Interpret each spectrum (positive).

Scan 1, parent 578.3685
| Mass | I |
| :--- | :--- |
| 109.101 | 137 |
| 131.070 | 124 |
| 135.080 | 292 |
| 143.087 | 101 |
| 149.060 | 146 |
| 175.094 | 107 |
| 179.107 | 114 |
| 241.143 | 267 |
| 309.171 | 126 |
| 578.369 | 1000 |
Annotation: Tentative composition C32H52NO8+. Another ion of the same compound would help confirm this. (p = 0.67). Retention 8.2 min.
Peaks: 578.369 precursor | 309.171 C17H25O5+ | 241.143 C13H21O4+ | 179.107 C11H15O2+ | 149.060 C9H9O2+ | 135.080 C9H11O+ | 131.070 C6H11O3+ | 109.101 C8H13+

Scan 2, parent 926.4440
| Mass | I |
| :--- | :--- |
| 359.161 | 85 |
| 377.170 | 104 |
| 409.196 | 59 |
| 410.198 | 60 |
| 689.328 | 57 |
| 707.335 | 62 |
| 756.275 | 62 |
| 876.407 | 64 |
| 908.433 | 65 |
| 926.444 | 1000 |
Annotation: [M+H]+ of C44H71N5O10S3; probably Hoiamide A, CCCC(C)C(O)C(C)C1OC(=O)C(C(C)O)NC(=O)C(C(C)C)OC(=O)C(C)C(O)C(C(C)CC)NC(=O)C2(C)CSC(=N2)C2(C)CSC(=N2)c2csc(n2)CC(OC)C1C or a near isomer. Class: Peptidomimetics. (p = 0.78). Retention 8.0 min.
Peaks: 926.444 precursor | 908.433 C44H70N5O9S3+ | 876.407 C43H66N5O8S3+ | 756.275 C33H50N5O9S3+
Chance of each structure for C44H71N5O10S3 [M+H]+: 0.43 Hoiamide A, CCCC(C)C(O)C(C)C1OC(=O)C(C(C)O)NC(=O)C(C(C)C)OC(=O)C(C)C(O)C(C(C)CC)NC(=O)C2(C)CSC(=N2)C2(C)CSC(=N2)c2csc(n2)CC(OC)C1C | 0.57 something else

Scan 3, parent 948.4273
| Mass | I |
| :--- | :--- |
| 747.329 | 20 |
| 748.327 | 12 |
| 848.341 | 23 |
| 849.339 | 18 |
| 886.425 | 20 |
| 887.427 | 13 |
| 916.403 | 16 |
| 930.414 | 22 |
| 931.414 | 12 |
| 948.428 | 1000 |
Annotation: [M+Na]+ of C44H71N5O10S3; a weak lead is Hoiamide A, CCCC(C)C(O)C(C)C1OC(=O)C(C(C)O)NC(=O)C(C(C)C)OC(=O)C(C)C(O)C(C(C)CC)NC(=O)C2(C)CSC(=N2)C2(C)CSC(=N2)c2csc(n2)CC(OC)C1C or something close to it. Another ion of the same compound would help confirm this. (p = 0.67). Retention 8.1 min.
Peaks: 948.428 precursor | 930.414 C44H69N5NaO9S3+ | 916.403 C43H67N5NaO9S3+

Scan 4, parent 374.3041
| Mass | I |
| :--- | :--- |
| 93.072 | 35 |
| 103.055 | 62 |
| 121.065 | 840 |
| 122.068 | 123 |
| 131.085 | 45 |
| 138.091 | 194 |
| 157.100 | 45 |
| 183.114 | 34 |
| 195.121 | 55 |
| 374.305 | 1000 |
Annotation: Ion C24H40NO2+, likely [M+H]+ of C24H39NO2; structure open. (p = 0.84). Retention 7.4 min.
Peaks: 374.305 precursor | 138.091 C8H12NO+ | 131.085 C10H11+ | 121.065 C8H9O+ | 103.055 C8H7+

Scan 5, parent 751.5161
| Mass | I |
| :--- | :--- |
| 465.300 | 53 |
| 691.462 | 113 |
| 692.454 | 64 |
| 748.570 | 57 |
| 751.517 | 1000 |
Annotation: Tentative composition C37H76NaO13+. Another ion of the same compound would help confirm this. Retention 6.7 min.

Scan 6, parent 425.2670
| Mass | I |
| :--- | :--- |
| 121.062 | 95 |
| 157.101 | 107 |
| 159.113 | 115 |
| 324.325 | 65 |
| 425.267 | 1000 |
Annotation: Tentative composition C25H38NaO4+. (p = 0.50). Retention 7.2 min.
Peaks: 425.267 precursor | 157.101 C12H13+ | 121.062 C6H10NaO+
Chance of each structure for C25H38O4 [M+Na]+: 0.14 C=CC1CCC2C3CCC4CC(OC(C)=O)CCC4(COC(C)=O)C3CCC12C | 0.86 something else

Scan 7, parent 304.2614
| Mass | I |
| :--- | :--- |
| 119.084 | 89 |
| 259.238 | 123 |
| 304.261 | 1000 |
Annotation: Tentative composition C18H35NNaO+. This scan alone may not settle the call. Retention 8.0 min.

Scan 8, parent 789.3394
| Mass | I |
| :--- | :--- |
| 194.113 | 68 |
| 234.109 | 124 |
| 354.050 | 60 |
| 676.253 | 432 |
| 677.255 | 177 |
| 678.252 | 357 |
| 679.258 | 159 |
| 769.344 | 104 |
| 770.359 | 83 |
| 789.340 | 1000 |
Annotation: Tentative composition C37H59BrN4NaO8+. Another ion of the same compound would help confirm this. (p = 0.69). Retention 6.7 min.
Peaks: 789.340 precursor | 676.253 C31H48BrN3NaO7+ | 194.113 C6H16N3O4+

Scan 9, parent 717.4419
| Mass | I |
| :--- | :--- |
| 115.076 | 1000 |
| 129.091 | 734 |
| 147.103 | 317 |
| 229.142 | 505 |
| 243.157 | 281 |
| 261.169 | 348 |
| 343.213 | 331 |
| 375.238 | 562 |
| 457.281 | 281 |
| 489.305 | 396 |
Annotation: Ion C37H65O13+, likely [M+H]+ of C37H64O13; structure open. (p = 0.81). Retention 6.8 min.
Peaks: 489.305 C25H45O9+ | 457.281 C24H41O8+ | 375.238 C19H35O7+ | 343.213 C18H31O6+ | 261.169 C13H25O5+ | 129.091 C7H13O2+ | 115.076 C6H11O2+
Chance of each structure for C37H64O13 [M+H]+: 0.08 COC(=O)CCCCCOC(=O)CCCCCOC(=O)CCCCCOC(=O)CCCCCOC(=O)CCCCCOC(=O)CCCCCO (in silico) | 0.08 CCC(C)C(=O)OCCOC(=O)CCCCCOC(=O)CCCCCOC(=O)CCCCCOC(=O)CCCCCOC(=O)CCCCCO | 0.84 something else

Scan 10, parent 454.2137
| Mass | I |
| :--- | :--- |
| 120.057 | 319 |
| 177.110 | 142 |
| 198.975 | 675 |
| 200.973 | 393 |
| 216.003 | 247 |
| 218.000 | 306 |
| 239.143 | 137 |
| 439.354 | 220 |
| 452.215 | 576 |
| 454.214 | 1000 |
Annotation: No annotation. Retention 7.9 min.

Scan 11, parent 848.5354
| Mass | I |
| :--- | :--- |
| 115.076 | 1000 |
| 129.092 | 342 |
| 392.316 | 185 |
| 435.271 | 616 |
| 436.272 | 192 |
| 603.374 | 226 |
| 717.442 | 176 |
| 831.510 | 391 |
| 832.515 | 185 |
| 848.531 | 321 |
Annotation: Tentative composition C43H78NO15+. (p = 0.57). Retention 7.5 min.
Peaks: 848.531 precursor | 831.510 C43H75O15+ | 717.442 C37H65O13+ | 603.374 C31H55O11+ | 392.316 C24H42NO3+ | 129.092 C7H13O2+ | 115.076 C6H11O2+

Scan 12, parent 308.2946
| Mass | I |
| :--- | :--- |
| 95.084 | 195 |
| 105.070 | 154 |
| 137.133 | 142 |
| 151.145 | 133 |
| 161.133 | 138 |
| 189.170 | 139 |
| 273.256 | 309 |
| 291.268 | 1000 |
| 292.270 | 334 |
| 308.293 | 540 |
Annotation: Tentatively the lipid FA 20:2 amide (C20H37NO, [M+H]+). (p = 0.58). Retention 8.3 min.
Peaks: 308.293 precursor | 291.268 C20H35O+ | 273.256 C20H33+ | 161.133 C12H17+ | 137.133 C10H17+ | 105.070 C8H9+

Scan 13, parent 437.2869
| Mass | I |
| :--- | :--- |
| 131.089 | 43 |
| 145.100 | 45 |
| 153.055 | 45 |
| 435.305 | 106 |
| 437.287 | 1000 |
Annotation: Tentative composition C23H42NaO6+. Another ion of the same compound would help confirm this. Retention 8.1 min.

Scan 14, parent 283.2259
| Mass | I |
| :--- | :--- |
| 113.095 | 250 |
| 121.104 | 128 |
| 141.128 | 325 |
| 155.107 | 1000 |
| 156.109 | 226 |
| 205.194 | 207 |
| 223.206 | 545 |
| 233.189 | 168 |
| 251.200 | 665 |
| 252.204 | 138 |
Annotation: Tentatively the lipid FA 16:2;O methyl ester (C17H30O3, [M+H]+). (p = 0.63). Retention 6.8 min.
Peaks: 251.200 C16H27O2+ | 233.189 C16H25O+ | 223.206 C15H27O+ | 205.194 C15H25+ | 155.107 C9H15O2+ | 141.128 C9H17O+ | 113.095 C7H13O+

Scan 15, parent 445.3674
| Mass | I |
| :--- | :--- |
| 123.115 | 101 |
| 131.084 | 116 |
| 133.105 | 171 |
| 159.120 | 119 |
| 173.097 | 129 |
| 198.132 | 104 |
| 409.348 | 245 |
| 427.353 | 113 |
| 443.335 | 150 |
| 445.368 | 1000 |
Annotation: The ion is C29H49O3+. Retention 7.7 min.

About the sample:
Organism or sample type: Cyanobacteria
Acquired on: maXis
Study: Cyanobacteria Plate 32 33 34
Repository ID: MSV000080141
